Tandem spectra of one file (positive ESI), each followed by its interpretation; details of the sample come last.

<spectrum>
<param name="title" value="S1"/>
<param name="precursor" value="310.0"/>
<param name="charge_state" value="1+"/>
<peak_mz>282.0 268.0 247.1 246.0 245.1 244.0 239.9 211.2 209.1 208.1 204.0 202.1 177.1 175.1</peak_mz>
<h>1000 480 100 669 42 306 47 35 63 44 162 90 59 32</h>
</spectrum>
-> Reads as inorganic or metal-containing ion. A better scan would help confirm this. Confidence 0.78. Retention 56.0 min. CE 35.

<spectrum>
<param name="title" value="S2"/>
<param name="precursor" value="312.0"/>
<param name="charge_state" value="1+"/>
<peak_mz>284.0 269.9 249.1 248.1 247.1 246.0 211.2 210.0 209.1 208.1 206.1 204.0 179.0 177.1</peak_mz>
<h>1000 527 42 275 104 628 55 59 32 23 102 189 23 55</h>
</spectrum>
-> Reads as inorganic or metal-containing ion. A better scan would help confirm this. Confidence 0.78. Retention 56.1 min. CE 35.

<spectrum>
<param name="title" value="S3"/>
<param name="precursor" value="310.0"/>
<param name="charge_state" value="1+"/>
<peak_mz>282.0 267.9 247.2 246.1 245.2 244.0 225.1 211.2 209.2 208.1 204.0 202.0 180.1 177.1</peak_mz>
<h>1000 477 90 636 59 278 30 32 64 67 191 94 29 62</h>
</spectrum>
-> Reads as inorganic or metal-containing ion. A better scan would help confirm this. Confidence 0.78. Retention 56.1 min. CE 35.

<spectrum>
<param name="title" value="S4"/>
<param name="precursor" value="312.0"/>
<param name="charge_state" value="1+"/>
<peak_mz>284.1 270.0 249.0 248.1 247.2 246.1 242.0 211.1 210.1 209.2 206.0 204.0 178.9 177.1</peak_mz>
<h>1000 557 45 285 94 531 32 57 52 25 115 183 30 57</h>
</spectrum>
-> Reads as inorganic or metal-containing ion. A better scan would help confirm this. Confidence 0.78. Retention 56.1 min. CE 35.

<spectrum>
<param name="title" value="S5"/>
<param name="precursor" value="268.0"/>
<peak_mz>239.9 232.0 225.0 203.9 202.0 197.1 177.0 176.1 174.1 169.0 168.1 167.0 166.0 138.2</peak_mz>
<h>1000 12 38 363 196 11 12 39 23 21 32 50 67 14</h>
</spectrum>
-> Reads as inorganic or metal-containing ion. A better scan would help confirm this. Confidence 0.78. Retention 56.1 min. CE 35.

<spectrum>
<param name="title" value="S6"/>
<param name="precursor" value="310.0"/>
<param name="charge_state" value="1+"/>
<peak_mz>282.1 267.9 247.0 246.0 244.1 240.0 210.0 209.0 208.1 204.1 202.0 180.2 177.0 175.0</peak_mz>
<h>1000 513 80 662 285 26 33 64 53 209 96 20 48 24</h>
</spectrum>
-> Reads as inorganic or metal-containing ion. A better scan would help confirm this. Confidence 0.78. Retention 56.1 min. CE 35.

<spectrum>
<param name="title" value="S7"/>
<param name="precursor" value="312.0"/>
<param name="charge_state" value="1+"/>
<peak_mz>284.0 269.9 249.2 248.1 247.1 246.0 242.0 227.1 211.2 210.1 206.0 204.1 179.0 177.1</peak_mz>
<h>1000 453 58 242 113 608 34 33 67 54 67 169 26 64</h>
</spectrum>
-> Reads as inorganic or metal-containing ion. A better scan would help confirm this. Confidence 0.78. Retention 56.1 min. CE 35.

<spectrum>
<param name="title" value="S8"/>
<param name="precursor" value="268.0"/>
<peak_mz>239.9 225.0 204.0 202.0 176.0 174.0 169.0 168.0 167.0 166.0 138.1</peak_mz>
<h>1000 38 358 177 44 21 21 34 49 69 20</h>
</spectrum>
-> Reads as inorganic or metal-containing ion. A better scan would help confirm this. Confidence 0.77. Retention 56.1 min. CE 35.

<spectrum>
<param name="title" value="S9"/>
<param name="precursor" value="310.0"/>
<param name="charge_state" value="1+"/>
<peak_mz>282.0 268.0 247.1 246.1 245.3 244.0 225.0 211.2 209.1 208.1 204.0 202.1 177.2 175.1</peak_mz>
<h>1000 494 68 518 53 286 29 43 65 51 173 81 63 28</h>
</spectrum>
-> Reads as inorganic or metal-containing ion. A better scan would help confirm this. Confidence 0.78. Retention 56.1 min. CE 35.

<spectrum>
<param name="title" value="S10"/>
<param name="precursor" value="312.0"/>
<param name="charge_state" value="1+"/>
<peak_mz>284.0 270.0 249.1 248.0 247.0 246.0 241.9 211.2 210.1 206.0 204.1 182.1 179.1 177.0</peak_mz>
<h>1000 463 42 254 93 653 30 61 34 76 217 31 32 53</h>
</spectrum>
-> Reads as inorganic or metal-containing ion. A better scan would help confirm this. Confidence 0.78. Retention 56.1 min. CE 35.

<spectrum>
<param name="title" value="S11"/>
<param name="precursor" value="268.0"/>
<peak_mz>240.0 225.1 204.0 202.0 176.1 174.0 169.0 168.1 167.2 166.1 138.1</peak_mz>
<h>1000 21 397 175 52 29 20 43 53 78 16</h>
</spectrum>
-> Reads as inorganic or metal-containing ion. A better scan would help confirm this. Confidence 0.78. Retention 56.1 min. CE 35.

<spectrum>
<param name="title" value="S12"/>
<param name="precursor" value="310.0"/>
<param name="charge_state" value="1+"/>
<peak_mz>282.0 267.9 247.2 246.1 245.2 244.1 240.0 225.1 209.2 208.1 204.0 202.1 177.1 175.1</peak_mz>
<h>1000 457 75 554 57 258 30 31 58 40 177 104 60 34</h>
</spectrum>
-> Reads as inorganic or metal-containing ion. A better scan would help confirm this. Confidence 0.78. Retention 56.2 min. CE 35.

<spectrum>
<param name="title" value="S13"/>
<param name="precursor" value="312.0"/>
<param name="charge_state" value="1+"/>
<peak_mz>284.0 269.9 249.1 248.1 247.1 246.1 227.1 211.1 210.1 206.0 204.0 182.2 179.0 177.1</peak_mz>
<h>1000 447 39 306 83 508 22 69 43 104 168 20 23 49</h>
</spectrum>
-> Reads as inorganic or metal-containing ion. A better scan would help confirm this. Confidence 0.78. Retention 56.2 min. CE 35.

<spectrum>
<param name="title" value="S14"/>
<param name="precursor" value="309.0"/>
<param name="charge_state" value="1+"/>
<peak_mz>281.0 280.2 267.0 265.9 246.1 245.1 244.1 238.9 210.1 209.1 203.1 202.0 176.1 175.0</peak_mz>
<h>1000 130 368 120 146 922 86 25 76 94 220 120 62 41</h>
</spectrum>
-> Reads as inorganic or metal-containing ion. A better scan would help confirm this. Confidence 0.78. Retention 56.2 min. CE 35.

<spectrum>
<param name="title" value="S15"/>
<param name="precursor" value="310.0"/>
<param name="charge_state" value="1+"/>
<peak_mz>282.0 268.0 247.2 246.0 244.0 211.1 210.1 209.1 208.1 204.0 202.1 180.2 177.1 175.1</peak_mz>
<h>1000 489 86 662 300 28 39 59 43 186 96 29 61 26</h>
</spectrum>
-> Reads as inorganic or metal-containing ion. A better scan would help confirm this. Confidence 0.78. Retention 56.2 min. CE 35.

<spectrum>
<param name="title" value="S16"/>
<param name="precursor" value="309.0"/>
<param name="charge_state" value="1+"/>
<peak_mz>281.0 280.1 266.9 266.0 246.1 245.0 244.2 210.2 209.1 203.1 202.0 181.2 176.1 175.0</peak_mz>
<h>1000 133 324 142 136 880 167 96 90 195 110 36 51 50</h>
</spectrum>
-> Reads as inorganic or metal-containing ion. A better scan would help confirm this. Confidence 0.78. Retention 56.2 min. CE 35.

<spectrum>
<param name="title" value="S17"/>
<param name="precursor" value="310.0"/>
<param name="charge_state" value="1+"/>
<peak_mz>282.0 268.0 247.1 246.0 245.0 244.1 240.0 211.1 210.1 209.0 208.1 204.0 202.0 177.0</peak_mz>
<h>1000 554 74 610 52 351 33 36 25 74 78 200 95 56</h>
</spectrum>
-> Reads as inorganic or metal-containing ion. A better scan would help confirm this. Confidence 0.78. Retention 56.2 min. CE 35.

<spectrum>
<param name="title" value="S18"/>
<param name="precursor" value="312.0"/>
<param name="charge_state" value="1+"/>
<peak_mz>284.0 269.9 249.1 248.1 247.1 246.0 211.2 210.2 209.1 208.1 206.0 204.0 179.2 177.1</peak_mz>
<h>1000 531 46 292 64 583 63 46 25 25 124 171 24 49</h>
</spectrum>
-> Reads as inorganic or metal-containing ion. A better scan would help confirm this. Confidence 0.78. Retention 56.2 min. CE 35.

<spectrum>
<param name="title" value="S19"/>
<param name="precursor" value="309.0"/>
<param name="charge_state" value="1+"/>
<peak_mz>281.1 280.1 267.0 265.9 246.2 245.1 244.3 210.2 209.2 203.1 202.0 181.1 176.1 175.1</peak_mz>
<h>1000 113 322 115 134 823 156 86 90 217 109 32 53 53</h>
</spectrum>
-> Reads as inorganic or metal-containing ion. A better scan would help confirm this. Confidence 0.78. Retention 56.2 min. CE 35.

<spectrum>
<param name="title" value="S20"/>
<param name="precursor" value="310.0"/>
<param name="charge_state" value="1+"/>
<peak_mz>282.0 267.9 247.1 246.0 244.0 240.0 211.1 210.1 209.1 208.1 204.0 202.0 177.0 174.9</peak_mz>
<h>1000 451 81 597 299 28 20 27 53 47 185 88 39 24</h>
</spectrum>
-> Reads as inorganic or metal-containing ion. A better scan would help confirm this. Confidence 0.78. Retention 56.2 min. CE 35.

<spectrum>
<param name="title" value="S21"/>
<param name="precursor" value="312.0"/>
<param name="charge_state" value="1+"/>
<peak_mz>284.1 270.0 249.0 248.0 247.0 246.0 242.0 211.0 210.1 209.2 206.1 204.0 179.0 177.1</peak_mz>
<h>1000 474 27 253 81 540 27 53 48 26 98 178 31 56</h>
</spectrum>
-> Reads as inorganic or metal-containing ion. A better scan would help confirm this. Confidence 0.78. Retention 56.2 min. CE 35.

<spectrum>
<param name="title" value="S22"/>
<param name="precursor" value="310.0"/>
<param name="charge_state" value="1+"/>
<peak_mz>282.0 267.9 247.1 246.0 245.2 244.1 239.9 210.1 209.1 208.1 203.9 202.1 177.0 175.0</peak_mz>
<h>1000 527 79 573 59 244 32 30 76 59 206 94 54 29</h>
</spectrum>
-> Reads as inorganic or metal-containing ion. A better scan would help confirm this. Confidence 0.78. Retention 56.3 min. CE 35.

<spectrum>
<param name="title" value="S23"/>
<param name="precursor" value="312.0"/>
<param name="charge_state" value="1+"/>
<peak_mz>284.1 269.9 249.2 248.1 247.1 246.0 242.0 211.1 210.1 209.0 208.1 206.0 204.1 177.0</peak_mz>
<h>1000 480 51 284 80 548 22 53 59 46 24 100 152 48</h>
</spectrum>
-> Reads as inorganic or metal-containing ion. A better scan would help confirm this. Confidence 0.78. Retention 56.3 min. CE 35.

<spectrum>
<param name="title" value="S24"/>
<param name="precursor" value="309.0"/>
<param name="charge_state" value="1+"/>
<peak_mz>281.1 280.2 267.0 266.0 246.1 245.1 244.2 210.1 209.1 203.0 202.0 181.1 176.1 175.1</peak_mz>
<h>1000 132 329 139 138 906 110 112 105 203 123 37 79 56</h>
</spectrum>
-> Reads as inorganic or metal-containing ion. A better scan would help confirm this. Confidence 0.78. Retention 56.3 min. CE 35.

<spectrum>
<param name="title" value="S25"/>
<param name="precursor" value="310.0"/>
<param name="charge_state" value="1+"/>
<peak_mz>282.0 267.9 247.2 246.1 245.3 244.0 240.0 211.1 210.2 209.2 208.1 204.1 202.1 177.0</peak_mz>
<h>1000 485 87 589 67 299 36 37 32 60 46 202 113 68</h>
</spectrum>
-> Reads as inorganic or metal-containing ion. A better scan would help confirm this. Confidence 0.78. Retention 56.3 min. CE 35.

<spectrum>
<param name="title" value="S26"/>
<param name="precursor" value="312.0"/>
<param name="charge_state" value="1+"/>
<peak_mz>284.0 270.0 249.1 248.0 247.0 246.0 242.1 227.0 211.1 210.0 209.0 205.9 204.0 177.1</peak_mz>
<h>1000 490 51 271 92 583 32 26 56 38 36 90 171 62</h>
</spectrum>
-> Reads as inorganic or metal-containing ion. A better scan would help confirm this. Confidence 0.78. Retention 56.3 min. CE 35.

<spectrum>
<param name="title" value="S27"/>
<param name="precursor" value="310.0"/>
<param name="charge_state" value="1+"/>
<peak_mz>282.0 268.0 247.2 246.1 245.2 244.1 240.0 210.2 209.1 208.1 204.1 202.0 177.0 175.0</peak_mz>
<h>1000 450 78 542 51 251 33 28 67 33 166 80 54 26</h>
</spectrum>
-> Reads as inorganic or metal-containing ion. A better scan would help confirm this. Confidence 0.78. Retention 56.3 min. CE 35.

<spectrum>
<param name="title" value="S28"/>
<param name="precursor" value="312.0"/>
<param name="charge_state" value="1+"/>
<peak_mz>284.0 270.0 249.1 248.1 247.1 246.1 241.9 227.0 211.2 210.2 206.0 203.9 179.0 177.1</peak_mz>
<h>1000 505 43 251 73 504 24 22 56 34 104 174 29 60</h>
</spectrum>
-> Reads as inorganic or metal-containing ion. A better scan would help confirm this. Confidence 0.78. Retention 56.3 min. CE 35.

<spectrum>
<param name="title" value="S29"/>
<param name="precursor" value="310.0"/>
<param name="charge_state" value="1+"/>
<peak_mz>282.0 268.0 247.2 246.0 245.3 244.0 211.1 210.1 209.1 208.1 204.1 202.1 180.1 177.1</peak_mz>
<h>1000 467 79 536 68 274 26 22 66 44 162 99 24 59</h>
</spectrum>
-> Reads as inorganic or metal-containing ion. A better scan would help confirm this. Confidence 0.78. Retention 56.3 min. CE 35.

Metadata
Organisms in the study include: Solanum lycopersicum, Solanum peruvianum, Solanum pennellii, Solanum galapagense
Acquired on: LTQ-FT (Thermo Fisher Scientific)
This injection: organism: Solanum peruvianum; tissue: fruit; cultivar: LA0372
Data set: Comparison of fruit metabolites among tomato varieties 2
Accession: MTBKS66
